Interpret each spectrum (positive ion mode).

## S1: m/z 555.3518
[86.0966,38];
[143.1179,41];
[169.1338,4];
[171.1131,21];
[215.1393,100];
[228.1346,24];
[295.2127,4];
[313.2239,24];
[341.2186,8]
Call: Best ion formula, uncertain: C26H47N6O7+. (p = 0.66). Retention time: 2.8 min.
Peaks: 86.0966: C5H12N+; 143.1179: C7H15N2O+; 171.1131: C8H15N2O2+; 215.1393: C10H19N2O3+; 228.1346: C10H18N3O3+; 313.2239: C15H29N4O3+; 341.2186: C16H29N4O4+

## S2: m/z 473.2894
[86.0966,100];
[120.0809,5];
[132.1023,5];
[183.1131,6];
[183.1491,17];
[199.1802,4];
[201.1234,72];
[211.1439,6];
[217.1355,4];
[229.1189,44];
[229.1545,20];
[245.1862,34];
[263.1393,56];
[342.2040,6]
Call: Fragments with one fitting formula: 132.1023 C6H14NO2+, 120.0809 C8H10N+, 86.0966 C5H12N+. Possible markers: 86.0966 (leucine or isoleucine immonium). Retention time: 2.9 min.

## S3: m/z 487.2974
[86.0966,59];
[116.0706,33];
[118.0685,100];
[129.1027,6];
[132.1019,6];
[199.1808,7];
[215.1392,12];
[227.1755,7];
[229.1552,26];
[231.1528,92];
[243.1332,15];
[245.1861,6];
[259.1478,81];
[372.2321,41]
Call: Fragments with one fitting formula: 132.1019 C6H14NO2+, 129.1027 C6H13N2O+, 116.0706 C5H10NO2+, 86.0966 C5H12N+. Possible markers: 86.0966 (leucine or isoleucine immonium). Retention time: 2.9 min.

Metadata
Organism or sample type: Bacillus subtilis
MS platform: Q Exactive
Title: Bacillus-Fungus interaction IV
Keywords: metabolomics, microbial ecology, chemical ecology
